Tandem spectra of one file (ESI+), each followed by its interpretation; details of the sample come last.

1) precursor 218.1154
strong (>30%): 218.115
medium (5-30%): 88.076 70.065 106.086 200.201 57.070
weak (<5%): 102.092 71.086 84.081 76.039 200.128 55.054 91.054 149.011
Best ion formula, uncertain: C11H17NNaO2+. This ion alone may not settle the call. Estimated probability 0.84. RT 2.5 min.
Peaks: 55.054 = C4H7+ (C7H10NNaO2 lost); 57.070 = C4H9+ (C7H8NNaO2 lost); 70.065 = C4H8N+ (C7H9NaO2 lost); 71.086 = C5H11+ (C6H6NNaO2 lost); 76.039 = C2H6NO2+ (C9H11Na lost); 84.081 = C5H10N+ (C6H7NaO2 lost); 88.076 = C4H10NO+ (C7H7NaO lost); 91.054 = C7H7+ (C4H10NNaO2 lost); 102.092 = C5H12NO+ (C6H5NaO lost); 106.086 = C4H12NO2+ (C7H5Na lost); 218.115 = C11H17NNaO2+ (precursor)

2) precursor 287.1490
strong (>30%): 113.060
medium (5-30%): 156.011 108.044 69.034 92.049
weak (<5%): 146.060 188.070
C14H23O6+; most likely C14H22O6 as [M+H]+. No structure assigned. Estimated probability 0.85. RT 2.7 min.
Structure candidates for C14H22O6 [M+H]+, most likely first: C=C(C)C(=O)OCCOCCOCCOC(=O)C(=C)C, p=0.36; C=C(C)C(=O)OC(C)OCCOC(C)OC(=O)C(=C)C, p=0.07; something else, p=0.57
Peaks: 69.034 = C4H5O+; 113.060 = C6H9O2+ (C8H14O4 lost)

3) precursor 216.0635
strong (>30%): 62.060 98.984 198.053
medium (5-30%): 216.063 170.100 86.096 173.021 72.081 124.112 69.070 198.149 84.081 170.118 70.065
Tentatively glycerol-3-phosphoethanolamine, NCCOP(=O)(O)OCC(O)CO (C5H14NO6P, [M+H]+). The call may need more than this one scan. Estimated probability 0.60. RT 2.5 min.
Structure candidates for C5H14NO6P [M+H]+, most likely first: glycerol-3-phosphoethanolamine, NCCOP(=O)(O)OCC(O)CO, p=0.60; something else, p=0.40
Peaks: 62.060 = C2H8NO+ (C3H7O5P lost); 69.070 = C5H9+ (H6NO6P lost); 70.065 = C4H8N+ (CH7O6P lost); 72.081 = C4H10N+ (CH5O6P lost); 84.081 = C5H10N+ (H5O6P lost); 86.096 = C5H12N+ (H3O6P lost); 98.984 = H4O4P+ (C5H11NO2 lost); 173.021 = C3H10O6P+ (C2H5N lost); 198.053 = C5H13NO5P+ (H2O lost); 216.063 = C5H15NO6P+ (precursor)

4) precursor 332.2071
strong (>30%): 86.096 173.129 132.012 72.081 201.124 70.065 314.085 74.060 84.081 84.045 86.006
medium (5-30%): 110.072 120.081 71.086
C16H30NO6+; most likely C16H29NO6 as [M+H]+. No structure assigned. This scan alone may not settle the call. Estimated probability 0.76. RT 2.5 min.
Structure candidates for C16H29NO6 [M+H]+, most likely first: 3-hydroxyundecanoyl glutamic acid, CCCCCCCCC(O)CC(=O)NC(CCC(=O)O)C(=O)O (in silico), p=0.12; something else, p=0.88
Peaks: 70.065 = C4H8N+; 71.086 = C5H11+; 72.081 = C4H10N+; 74.060 = C3H8NO+; 84.045 = C4H6NO+; 84.081 = C5H10N+; 86.096 = C5H12N+; 120.081 = C8H10N+

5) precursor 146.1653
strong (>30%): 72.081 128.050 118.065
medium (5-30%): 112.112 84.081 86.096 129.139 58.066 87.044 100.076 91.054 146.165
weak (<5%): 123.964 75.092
Likely spermidine, NCCCCNCCCN or a close isomer (C7H19N3, [M+H]+). RT 2.5 min.

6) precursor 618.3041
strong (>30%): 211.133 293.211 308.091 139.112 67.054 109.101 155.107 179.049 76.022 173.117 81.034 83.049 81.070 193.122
By mass alone: 173.117 C9H17O3+, 155.107 C9H15O2+, 139.112 C9H15O+, 109.101 C8H13+, 83.049 C5H7O+, 81.070 C6H9+, 81.034 C5H5O+, 67.054 C5H7+. RT 2.7 min.

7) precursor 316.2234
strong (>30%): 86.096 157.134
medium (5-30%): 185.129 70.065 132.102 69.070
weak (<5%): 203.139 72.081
Tentatively Ala-Leu-Ile, CCC(C)C(NC(=O)C(CC(C)C)NC(=O)C(C)N)C(=O)O or a related isomer (C15H29N3O4, [M+H]+). Estimated probability 0.51. RT 2.4 min.
Peaks: 69.070 = C5H9+; 70.065 = C4H8N+; 72.081 = C4H10N+; 86.096 = C5H12N+; 132.102 = C6H14NO2+ (C9H16N2O2 lost); 157.134 = C8H17N2O+ (C7H13NO3 lost); 185.129 = C9H17N2O2+ (C6H13NO2 lost); 203.139 = C9H19N2O3+ (C6H11NO lost)

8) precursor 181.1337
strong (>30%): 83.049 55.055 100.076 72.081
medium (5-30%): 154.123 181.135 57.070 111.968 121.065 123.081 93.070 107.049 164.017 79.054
C10H17N2O+; most likely C10H16N2O as [M+H]+. No structure assigned. Estimated probability 0.88. RT 2.6 min.
Peaks: 55.055 = C4H7+ (C6H10N2O lost); 57.070 = C4H9+ (C6H8N2O lost); 72.081 = C4H10N+ (C6H7NO lost); 79.054 = C6H7+ (C4H10N2O lost); 83.049 = C5H7O+ (C5H10N2 lost); 93.070 = C7H9+ (C3H8N2O lost); 100.076 = C5H10NO+ (C5H7N lost); 107.049 = C7H7O+ (C3H10N2 lost); 121.065 = C8H9O+ (C2H8N2 lost); 123.081 = C8H11O+ (C2H6N2 lost); 154.123 = C9H16NO+ (HCN lost); 181.135 = C10H17N2O+ (precursor)

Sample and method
Species: Mus musculus
Instrument: Q Exactive
Time: 89 days post infection
Health: Chagas disease
Setting: 2.5 cm from anus
Method: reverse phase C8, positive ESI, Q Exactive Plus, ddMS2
Treatment: Trypanosoma cruzi infection
Material: large intestine tissue
Project: Mice GIMap Large-Intestine Positive
